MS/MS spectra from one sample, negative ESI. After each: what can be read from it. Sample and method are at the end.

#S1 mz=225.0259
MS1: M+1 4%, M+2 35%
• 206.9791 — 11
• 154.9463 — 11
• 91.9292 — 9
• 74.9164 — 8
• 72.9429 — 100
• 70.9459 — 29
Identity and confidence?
Likely inorganic or metal-containing ion. This scan alone may not settle the call. Confidence 0.78. It comes off at 5.7 min. Collision energy 35.

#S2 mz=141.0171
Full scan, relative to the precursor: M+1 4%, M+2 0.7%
• 59.0135 — 100 C2H3O2-
Annotation?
Ion C4H6NaO4-, likely [M+Na-2H]- of C4H8O4; structure open. Another ion of the same compound would help confirm this. Confidence 0.83. It comes off at 5.7 min. Collision energy 35.

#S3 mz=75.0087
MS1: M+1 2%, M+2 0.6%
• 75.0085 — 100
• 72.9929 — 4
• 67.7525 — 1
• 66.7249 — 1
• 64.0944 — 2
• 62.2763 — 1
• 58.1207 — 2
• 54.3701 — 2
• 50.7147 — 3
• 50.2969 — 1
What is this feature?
The ion is C2H3O3-. This scan alone may not settle the call. It comes off at 5.8 min. Collision energy 35.

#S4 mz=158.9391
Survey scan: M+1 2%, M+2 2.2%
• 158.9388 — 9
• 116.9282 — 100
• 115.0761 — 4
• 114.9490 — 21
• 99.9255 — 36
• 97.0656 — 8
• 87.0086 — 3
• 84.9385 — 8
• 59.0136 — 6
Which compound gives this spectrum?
Likely inorganic or metal-containing ion. Confidence 0.80. It comes off at 5.8 min. Collision energy 35.

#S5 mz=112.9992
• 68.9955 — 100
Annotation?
Tentative composition C3HN2O3-. This scan alone may not settle the call. Much of the strong signal is not assigned to this ion. The spectrum may be mixed. It comes off at 5.8 min. Collision energy 35.

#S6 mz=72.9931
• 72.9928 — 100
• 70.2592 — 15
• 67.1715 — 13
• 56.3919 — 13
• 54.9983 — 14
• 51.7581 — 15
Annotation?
The ion is C2HO3-. This scan alone may not settle the call. It comes off at 5.8 min. Collision energy 35.

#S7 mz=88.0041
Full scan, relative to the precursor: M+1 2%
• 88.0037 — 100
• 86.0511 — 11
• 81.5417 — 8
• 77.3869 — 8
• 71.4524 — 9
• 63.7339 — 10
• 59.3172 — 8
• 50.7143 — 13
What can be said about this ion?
The ion is C2H2NO3-. This scan alone may not settle the call. It comes off at 5.8 min. Collision energy 35.

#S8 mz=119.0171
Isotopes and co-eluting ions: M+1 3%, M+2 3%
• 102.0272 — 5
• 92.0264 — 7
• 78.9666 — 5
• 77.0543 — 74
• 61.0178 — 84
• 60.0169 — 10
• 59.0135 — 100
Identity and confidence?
The ion is C4H7O2S-. This scan alone may not settle the call. Much of the strong signal is not assigned to this ion. It comes off at 5.8 min. Collision energy 35.

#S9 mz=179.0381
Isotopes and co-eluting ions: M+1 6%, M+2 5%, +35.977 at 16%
• 59.0135 — 100 C2H3O2-
What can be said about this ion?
Tentative composition C6H11O4S-. Confidence 0.54. It comes off at 5.8 min. Collision energy 35.

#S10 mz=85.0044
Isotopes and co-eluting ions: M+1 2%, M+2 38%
• 85.0040 — 100 C2HN2O2- (precursor)
• 79.6492 — 2
• 57.9931 — 6 CNO2-
• 50.7145 — 2
Which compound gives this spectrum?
Ion C2HN2O2-, likely [M-H]- of C2H2N2O2; structure open. This scan alone may not settle the call. Confidence 0.86. It comes off at 5.8 min. Collision energy 35.

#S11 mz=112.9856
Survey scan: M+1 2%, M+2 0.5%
• 112.9853 — 3 C2F3O2- (precursor)
• 68.9955 — 100 CF3-
Best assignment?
Likely Trifluoroacetic acid, O=C(O)C(F)(F)F (C2HF3O2, [M-H]-). This scan alone may not settle the call. Confidence 0.77. It comes off at 5.8 min. Collision energy 35.
Ranked candidates for C2HF3O2 [M-H]-: 0.77 Trifluoroacetic acid, O=C(O)C(F)(F)F; 0.23 not listed

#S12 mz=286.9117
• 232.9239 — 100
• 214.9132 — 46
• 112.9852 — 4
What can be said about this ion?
Likely inorganic or metal-containing ion. Confidence 0.80. It comes off at 5.8 min. Collision energy 35.

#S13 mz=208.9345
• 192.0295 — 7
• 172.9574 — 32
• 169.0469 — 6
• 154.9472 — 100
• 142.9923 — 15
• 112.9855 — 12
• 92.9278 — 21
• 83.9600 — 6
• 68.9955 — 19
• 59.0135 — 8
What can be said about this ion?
Neutral losses: HCl to 172.9574. No formula scored well. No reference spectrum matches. It comes off at 5.8 min. Collision energy 35.

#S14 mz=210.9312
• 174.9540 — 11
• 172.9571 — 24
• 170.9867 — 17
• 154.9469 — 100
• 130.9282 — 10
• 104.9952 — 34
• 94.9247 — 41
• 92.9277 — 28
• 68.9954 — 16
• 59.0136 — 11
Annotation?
Likely inorganic or metal-containing ion. Confidence 0.80. It comes off at 5.8 min. Collision energy 35.

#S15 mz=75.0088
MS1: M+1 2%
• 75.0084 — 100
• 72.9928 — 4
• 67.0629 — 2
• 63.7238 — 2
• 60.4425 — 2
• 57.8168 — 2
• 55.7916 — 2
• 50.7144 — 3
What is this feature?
The ion is C2H3O3-. This scan alone may not settle the call. It comes off at 5.8 min. Collision energy 35.

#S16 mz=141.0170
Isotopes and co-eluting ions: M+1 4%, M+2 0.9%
• 59.0135 — 100 C2H3O2-
What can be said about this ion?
Ion C4H6NaO4-, likely [M+Na-2H]- of C4H8O4; structure open. Another ion of the same compound would help confirm this. Confidence 0.83. It comes off at 5.8 min. Collision energy 35.

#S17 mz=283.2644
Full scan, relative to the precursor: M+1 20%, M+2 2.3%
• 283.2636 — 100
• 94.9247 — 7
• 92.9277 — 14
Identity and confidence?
Tentative composition C18H35O2-. It comes off at 5.8 min. Collision energy 35.

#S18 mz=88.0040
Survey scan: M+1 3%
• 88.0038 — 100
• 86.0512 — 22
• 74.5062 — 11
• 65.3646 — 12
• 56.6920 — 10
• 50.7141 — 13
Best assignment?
The ion is C2H2NO3-. This scan alone may not settle the call. It comes off at 5.8 min. Collision energy 35.

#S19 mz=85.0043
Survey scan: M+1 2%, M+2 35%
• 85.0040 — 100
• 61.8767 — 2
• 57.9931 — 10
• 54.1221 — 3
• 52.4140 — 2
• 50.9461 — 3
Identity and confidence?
The ion is C2HN2O2-. This scan alone may not settle the call. It comes off at 5.9 min. Collision energy 35.

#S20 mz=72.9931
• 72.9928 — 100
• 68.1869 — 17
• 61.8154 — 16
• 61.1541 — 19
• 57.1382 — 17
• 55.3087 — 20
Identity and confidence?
The ion is C2HO3-. This scan alone may not settle the call. It comes off at 5.9 min. Collision energy 35.

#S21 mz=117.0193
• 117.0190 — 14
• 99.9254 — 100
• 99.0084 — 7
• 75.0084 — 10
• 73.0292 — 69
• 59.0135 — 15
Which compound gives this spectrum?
Tentatively Succinic acid, O=C(O)CCC(=O)O (C4H6O4, [M-H]-). The spectrum may be mixed. It comes off at 5.9 min. Collision energy 35.

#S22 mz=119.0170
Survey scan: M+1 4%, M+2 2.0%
• 59.0135 — 100 C2H3O2-
Best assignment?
Ion C4H7O2S-, likely [M-H]- of C4H8O2S; structure open. This scan alone may not settle the call. Confidence 0.83. It comes off at 5.9 min. Collision energy 35.
Ranked candidates for C4H8O2S [M-H]-: 0.25 3-(Methylthio)propionic acid, CSCCC(=O)O; 0.03 2-sulfanylethyl acetate, CC(=O)OCCS; 0.72 not listed

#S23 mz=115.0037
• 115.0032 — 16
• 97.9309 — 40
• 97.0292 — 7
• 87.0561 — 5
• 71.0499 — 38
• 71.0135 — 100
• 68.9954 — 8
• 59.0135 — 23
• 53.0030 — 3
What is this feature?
Neutral losses: CO2 to 71.0135. Small ions: 71.0135 C3H3O2-, 59.0135 C2H3O2-. No formula scored well. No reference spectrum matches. The spectrum may be mixed. It comes off at 5.9 min. Collision energy 35.

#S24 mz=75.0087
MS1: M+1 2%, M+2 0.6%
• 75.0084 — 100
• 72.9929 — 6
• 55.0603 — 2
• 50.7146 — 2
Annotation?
The ion is C2H3O3-. This scan alone may not settle the call. It comes off at 5.9 min. Collision energy 35.

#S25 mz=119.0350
• 59.0135 — 100 C2H3O2-
Identity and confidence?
The ion is C4H7O4-. This scan alone may not settle the call. Confidence 0.98. The spectrum may be mixed. It comes off at 5.9 min. Collision energy 35.

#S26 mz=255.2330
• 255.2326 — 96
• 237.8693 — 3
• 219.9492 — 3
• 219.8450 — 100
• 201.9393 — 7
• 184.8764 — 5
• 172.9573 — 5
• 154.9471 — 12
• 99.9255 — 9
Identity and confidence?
The ion is C16H31O2-. Much of the strong signal is not assigned to this ion. The spectrum may be mixed. It comes off at 5.9 min. Collision energy 35.

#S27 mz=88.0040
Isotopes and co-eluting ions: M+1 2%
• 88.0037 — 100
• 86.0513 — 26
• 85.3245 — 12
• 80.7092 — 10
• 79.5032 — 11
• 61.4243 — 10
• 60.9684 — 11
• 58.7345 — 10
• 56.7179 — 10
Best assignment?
The ion is C2H2NO3-. This scan alone may not settle the call. Much of the strong signal is not assigned to this ion. It comes off at 5.9 min. Collision energy 35.

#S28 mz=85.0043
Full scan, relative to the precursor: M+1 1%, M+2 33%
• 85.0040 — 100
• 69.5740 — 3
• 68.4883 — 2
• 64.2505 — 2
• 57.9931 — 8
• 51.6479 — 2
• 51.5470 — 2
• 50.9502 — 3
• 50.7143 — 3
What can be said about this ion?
The ion is C2HN2O2-. This scan alone may not settle the call. It comes off at 5.9 min. Collision energy 35.

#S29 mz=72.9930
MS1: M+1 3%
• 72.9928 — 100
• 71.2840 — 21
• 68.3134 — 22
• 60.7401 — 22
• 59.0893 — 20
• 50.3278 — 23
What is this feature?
The ion is C2HO3-. This scan alone may not settle the call. It comes off at 6.0 min. Collision energy 35.

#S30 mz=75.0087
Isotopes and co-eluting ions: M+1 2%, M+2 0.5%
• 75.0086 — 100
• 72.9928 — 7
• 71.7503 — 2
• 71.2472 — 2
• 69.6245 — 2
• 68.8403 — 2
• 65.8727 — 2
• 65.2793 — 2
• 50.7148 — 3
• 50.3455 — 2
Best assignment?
The ion is C2H3O3-. This scan alone may not settle the call. It comes off at 6.0 min. Collision energy 35.

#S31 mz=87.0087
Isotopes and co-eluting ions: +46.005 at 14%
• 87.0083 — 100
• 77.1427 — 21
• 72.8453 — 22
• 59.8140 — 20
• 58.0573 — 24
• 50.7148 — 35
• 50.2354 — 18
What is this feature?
The ion is C3H3O3-. This scan alone may not settle the call. Much of the strong signal is not assigned to this ion. It comes off at 6.0 min. Collision energy 35.

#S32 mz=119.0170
• 59.0135 — 100 C2H3O2-
What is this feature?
The ion is C4H7O2S-. Another ion of the same compound would help confirm this. Confidence 0.94. The spectrum may be mixed. It comes off at 6.0 min. Collision energy 35.

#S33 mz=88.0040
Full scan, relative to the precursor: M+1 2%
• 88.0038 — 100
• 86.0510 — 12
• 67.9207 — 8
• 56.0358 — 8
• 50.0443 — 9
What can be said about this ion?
Ion C2H2NO3-, likely [M-H]- of C2H3NO3; structure open. It comes off at 6.0 min. Collision energy 35.

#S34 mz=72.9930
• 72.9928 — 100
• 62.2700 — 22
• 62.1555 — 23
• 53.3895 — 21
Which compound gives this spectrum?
The ion is C2HO3-. This scan alone may not settle the call. It comes off at 6.0 min. Collision energy 35.

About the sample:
Organism or sample type: Homo sapiens
Mass spectrometer: Thermo Orbitrap Fusion Lumos Tribrid
Sample: clinical group: leukemia; material: pre-infusion CD19 CAR-T cells; method: HILIC negative mode; sample source: CAR-T cells; outcome: Long term responders
Study: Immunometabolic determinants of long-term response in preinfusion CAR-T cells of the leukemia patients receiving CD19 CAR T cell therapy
